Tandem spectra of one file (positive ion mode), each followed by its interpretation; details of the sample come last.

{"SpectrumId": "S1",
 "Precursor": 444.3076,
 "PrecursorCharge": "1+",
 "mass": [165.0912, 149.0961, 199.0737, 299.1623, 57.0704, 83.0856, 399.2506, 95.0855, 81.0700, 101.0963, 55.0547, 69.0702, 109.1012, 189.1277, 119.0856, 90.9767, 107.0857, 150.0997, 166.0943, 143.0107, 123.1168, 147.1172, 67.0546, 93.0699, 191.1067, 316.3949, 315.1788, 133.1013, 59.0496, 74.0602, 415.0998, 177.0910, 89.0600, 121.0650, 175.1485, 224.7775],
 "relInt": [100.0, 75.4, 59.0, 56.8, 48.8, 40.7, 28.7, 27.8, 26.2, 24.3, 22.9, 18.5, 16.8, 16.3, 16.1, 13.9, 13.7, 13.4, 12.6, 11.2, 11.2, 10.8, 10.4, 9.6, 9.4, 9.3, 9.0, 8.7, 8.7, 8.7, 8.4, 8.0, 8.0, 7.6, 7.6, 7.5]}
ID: Likely formula C20H43O7P ([M+NH4]+, ion C20H47NO7P+). This scan alone may not settle the call. Eluted at 5.6 min.

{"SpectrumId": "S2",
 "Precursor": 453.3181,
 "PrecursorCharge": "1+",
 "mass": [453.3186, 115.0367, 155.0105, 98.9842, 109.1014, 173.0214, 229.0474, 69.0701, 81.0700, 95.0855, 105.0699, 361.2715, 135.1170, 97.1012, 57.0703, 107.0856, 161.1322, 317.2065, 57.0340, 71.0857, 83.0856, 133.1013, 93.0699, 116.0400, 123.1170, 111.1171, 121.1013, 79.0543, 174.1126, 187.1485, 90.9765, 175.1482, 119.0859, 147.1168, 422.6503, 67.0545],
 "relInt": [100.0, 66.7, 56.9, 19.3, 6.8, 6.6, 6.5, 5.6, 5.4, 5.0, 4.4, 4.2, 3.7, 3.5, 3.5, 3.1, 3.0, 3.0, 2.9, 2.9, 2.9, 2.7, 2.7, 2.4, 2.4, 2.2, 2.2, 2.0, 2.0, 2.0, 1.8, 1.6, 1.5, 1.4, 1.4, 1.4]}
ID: Likely formula C24H46O6 ([M+Na]+, ion C24H46NaO6+). Eluted at 5.5 min.

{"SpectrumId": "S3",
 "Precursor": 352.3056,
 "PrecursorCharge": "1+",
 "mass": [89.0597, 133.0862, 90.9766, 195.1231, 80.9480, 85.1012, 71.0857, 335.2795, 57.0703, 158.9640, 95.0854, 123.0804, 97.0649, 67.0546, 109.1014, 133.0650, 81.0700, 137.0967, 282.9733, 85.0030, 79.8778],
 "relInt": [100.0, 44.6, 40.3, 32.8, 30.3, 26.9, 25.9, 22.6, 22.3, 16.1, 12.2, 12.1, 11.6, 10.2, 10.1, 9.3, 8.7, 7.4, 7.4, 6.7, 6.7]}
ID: Tentatively 2-[2-[2-(2-decoxyethoxy)ethoxy]ethoxy]ethanol, CCCCCCCCCCOCCOCCOCCOCCO or a related isomer (C18H38O5, [M+NH4]+). Class: Organooxygen compounds. Eluted at 5.4 min.
Candidates for C18H38O5 [M+NH4]+, with the chance of each: 2-[2-[2-(2-decoxyethoxy)ethoxy]ethoxy]ethanol, CCCCCCCCCCOCCOCCOCCOCCO (59%); 2-[2-[2-[2-(8-methylnonoxy)ethoxy]ethoxy]ethoxy]ethanol, CC(C)CCCCCCCOCCOCCOCCOCCO (7%); other (34%)

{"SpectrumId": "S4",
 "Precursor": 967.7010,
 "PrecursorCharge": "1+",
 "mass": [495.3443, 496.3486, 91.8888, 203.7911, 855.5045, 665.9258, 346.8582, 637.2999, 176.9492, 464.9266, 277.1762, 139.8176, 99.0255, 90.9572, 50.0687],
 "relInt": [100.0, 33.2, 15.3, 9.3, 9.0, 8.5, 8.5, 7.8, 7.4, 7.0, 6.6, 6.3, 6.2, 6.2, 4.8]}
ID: Best ion formula, uncertain: C60H96NaO8+. Eluted at 5.4 min.

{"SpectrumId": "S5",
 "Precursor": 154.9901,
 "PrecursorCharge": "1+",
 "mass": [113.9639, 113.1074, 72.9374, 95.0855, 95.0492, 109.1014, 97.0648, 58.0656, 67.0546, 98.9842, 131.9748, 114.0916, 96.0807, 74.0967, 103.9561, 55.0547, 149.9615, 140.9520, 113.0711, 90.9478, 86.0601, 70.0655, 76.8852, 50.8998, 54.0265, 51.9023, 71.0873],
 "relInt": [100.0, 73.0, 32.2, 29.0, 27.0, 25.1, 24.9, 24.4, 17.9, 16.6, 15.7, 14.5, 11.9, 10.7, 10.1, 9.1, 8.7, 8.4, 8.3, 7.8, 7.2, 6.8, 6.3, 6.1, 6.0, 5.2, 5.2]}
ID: Reads as iron adduct ion (FeC4H7N2O+). Eluted at 5.4 min.

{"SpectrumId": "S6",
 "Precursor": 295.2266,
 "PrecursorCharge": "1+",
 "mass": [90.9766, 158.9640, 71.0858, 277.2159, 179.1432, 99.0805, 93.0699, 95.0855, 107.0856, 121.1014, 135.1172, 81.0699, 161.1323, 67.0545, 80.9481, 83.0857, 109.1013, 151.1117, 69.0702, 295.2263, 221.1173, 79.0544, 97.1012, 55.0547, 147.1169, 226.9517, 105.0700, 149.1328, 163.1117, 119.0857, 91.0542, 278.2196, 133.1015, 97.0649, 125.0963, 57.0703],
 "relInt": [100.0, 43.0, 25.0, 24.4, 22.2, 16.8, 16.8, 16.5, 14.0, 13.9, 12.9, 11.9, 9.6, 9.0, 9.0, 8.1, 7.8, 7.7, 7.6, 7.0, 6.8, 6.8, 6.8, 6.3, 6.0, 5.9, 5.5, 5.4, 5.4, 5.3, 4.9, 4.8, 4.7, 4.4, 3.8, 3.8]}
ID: Peaks explained: 277.2159 C18H29O2+, 71.0858 C5H11+. Likely formula C18H30O3 ([M+H]+, ion C18H31O3+). Eluted at 5.6 min.

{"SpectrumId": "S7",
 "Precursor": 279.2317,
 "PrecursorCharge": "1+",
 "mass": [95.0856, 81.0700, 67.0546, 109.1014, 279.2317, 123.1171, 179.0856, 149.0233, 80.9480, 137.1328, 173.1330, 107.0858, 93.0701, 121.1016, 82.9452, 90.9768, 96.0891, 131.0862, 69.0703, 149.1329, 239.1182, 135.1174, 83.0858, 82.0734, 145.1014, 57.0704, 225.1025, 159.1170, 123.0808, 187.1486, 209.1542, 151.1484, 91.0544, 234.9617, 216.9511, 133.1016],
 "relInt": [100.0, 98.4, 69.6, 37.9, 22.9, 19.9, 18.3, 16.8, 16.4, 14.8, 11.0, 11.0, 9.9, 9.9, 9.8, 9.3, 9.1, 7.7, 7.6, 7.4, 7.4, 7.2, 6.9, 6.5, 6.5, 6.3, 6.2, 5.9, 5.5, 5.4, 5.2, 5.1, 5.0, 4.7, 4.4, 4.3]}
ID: Tentatively the lipid FA 18:2;O (C18H32O3, [M+H-H2O]+). Eluted at 5.4 min.

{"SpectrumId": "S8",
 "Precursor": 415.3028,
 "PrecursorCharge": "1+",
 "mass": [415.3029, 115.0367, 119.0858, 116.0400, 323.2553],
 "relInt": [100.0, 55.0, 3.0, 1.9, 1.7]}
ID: Likely formula C21H44O6 ([M+Na]+, ion C21H44NaO6+). Another ion of the same compound would help confirm this. Eluted at 5.4 min.

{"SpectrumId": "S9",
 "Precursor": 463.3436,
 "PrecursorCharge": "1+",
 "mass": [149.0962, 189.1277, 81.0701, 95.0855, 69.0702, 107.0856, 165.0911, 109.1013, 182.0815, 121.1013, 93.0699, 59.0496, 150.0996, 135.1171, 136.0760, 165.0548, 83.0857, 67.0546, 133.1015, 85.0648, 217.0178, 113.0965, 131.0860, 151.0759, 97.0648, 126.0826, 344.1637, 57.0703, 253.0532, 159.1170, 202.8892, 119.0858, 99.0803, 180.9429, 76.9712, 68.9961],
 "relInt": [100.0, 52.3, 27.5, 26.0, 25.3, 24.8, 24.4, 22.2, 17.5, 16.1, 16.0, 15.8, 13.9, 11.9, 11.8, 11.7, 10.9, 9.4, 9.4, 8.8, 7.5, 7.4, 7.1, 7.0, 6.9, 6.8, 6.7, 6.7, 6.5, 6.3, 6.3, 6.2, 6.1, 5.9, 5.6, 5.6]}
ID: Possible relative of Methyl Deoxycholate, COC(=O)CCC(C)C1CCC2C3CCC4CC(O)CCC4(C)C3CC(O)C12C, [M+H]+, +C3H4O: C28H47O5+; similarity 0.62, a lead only. Low-mass fragments fit 149.0962 C10H13O+, 107.0856 C8H11+, 95.0855 C7H11+, 81.0701 C6H9+, 69.0702 C5H9+. Eluted at 5.5 min.

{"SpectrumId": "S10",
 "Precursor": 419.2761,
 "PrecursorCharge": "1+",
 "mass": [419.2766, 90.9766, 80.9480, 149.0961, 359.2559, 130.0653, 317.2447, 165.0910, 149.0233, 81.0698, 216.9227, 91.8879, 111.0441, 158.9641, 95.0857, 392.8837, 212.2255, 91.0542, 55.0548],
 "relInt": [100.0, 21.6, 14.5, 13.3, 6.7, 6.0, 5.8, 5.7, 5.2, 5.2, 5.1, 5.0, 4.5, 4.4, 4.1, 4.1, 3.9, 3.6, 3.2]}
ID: Best ion formula, uncertain: C23H40NaO5+. This scan alone may not settle the call. Eluted at 5.5 min.

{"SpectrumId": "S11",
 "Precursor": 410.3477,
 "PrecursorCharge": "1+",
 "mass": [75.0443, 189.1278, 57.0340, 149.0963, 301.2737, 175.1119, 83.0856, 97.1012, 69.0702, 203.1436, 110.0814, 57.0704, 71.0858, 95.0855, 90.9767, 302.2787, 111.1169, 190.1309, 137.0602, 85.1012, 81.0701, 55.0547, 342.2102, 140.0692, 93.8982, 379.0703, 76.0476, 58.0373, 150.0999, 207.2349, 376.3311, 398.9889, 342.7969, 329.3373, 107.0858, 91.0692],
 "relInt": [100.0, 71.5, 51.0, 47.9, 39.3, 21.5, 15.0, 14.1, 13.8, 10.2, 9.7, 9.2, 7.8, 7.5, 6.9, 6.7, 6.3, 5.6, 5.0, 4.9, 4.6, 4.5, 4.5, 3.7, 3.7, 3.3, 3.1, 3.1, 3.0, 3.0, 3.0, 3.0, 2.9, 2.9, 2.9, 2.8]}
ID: Fragments: 301.2737 C18H37O3+, 189.1278 C13H17O+, 175.1119 C12H15O+, 149.0963 C10H13O+, 75.0443 C3H7O2+, 57.0340 C3H5O+. Tentatively 3-[2-[2-(2-dodecoxyethoxy)ethoxy]ethoxy]propane-1,2-diol, CCCCCCCCCCCCOCCOCCOCCOCC(O)CO or a related isomer (C21H44O6, [M+NH4]+). Eluted at 5.4 min.

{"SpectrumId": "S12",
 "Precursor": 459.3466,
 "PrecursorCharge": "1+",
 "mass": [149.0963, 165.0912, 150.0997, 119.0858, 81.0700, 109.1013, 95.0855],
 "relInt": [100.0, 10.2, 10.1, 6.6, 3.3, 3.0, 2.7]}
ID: The ion is C29H47O4+. This scan alone may not settle the call. Eluted at 5.6 min.

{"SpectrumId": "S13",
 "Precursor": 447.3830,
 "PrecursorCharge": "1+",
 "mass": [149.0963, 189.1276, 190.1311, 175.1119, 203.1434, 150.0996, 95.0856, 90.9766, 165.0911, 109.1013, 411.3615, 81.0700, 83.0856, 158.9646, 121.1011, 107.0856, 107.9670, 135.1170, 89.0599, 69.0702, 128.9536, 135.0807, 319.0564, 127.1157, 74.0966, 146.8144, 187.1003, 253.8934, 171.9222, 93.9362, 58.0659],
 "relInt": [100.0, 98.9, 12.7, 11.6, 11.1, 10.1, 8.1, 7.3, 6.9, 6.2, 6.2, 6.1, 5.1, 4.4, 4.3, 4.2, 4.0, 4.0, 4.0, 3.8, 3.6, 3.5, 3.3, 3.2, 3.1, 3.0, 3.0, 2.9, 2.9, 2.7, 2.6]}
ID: Peaks explained: 189.1276 C13H17O+, 175.1119 C12H15O+, 149.0963 C10H13O+. Likely formula C29H50O3 ([M+H]+, ion C29H51O3+). Eluted at 5.3 min.
Candidates for C29H50O3 [M+H]+, with the chance of each: Tocopherylquinone, CC1=C(C)C(=O)C(CCC(C)(O)CCCC(C)CCCC(C)CCCC(C)C)=C(C)C1=O (30%); Cc1c(C)c2c(c(C)c1O)CCC(C)(CCCC(C)CCCC(C)CCCC(C)(C)O)O2 (8%); Cc1c(C)c2c(c(C)c1O)CCC(C)(CCCC(C)CCCC(C)CCC(O)C(C)C)O2 (3%); Cc1cc(C)c2c(c1C)OC(C)(CCCC(C)CCCC(C)(O)CCCC(C)(C)O)CC2 (in silico) (3%); other (56%)

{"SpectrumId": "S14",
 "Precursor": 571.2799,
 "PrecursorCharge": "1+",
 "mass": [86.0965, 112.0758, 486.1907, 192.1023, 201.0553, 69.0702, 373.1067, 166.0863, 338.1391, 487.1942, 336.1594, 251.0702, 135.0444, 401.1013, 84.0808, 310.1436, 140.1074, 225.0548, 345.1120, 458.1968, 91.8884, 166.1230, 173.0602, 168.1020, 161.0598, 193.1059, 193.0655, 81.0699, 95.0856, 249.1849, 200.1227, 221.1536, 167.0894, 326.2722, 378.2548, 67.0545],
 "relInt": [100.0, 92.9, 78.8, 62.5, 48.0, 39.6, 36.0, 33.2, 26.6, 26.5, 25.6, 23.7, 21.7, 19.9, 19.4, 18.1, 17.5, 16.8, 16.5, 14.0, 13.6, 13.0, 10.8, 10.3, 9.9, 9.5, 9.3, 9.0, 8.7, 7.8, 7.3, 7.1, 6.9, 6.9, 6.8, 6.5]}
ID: Tentatively O=C(C=CC1C(C(=O)N2CCCCC2)C(C=Cc2ccc3c(c2)OCO3)C1c1ccc2c(c1)OCO2)N1CCCCC1 or a related isomer (C34H38N2O6, [M+H]+). Class: Benzodioxoles. Eluted at 5.5 min.
Candidates for C34H38N2O6 [M+H]+, with the chance of each: O=C(C1C=CC(c2ccc3c(c2)OCO3)C(C=Cc2ccc3c(c2)OCO3)C1C(=O)N1CCCCC1)N1CCCCC1 (14%); O=C(C1C=CC(c2ccc3c(c2)OCO3)C(C(=O)N2CCCCC2)C1C=Cc1ccc2c(c1)OCO2)N1CCCCC1 (5%); O=C(C=CC1C(C(=O)N2CCCCC2)C(C=Cc2ccc3c(c2)OCO3)C1c1ccc2c(c1)OCO2)N1CCCCC1 (3%); O=C(C=CC1C(C(=O)N2CCCCC2)C=CC(c2ccc3c(c2)OCO3)C1c1ccc2c(c1)OCO2)N1CCCCC1 (3%); other (75%)

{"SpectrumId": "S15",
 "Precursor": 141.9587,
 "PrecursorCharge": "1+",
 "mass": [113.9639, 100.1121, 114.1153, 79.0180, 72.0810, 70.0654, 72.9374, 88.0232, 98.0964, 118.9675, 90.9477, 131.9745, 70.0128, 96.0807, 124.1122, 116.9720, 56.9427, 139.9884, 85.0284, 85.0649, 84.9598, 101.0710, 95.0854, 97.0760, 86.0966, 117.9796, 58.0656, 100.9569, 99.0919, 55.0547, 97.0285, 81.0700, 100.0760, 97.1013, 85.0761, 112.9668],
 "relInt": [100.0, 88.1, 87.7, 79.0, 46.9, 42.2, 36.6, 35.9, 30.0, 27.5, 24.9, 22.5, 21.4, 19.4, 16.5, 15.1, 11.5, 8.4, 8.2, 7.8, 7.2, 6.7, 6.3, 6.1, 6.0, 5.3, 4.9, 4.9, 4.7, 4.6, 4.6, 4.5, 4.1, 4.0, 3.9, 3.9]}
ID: Losses from the precursor: CO to 113.9639. Eluted at 5.6 min.

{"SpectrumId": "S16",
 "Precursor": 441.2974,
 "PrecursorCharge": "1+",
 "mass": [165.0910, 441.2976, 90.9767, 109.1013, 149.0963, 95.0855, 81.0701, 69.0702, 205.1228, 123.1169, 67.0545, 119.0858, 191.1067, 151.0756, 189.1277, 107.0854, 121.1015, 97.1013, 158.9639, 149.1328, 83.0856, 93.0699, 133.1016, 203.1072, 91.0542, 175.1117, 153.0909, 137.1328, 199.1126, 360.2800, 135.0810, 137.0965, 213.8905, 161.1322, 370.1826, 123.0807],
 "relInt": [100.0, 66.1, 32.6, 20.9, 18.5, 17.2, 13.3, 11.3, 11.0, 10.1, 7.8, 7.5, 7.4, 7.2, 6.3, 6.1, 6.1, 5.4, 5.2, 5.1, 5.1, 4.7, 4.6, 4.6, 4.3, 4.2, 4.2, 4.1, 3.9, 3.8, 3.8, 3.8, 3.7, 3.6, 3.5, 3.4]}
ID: Best ion formula, uncertain: C26H42NaO4+. Eluted at 5.5 min.
Candidates for C26H42O4 [M+Na]+, with the chance of each: 11'-Carboxy-alpha-chromanol, Cc1c(C)c2c(c(C)c1O)CCC(C)(CCCC(C)CCCC(C)CCC(=O)O)O2 (29%); Cc1c(C)c2c(c(C)c1OCOCO)CCC(C)(C=CCC(C)CCCC(C)C)O2 (11%); other (60%)
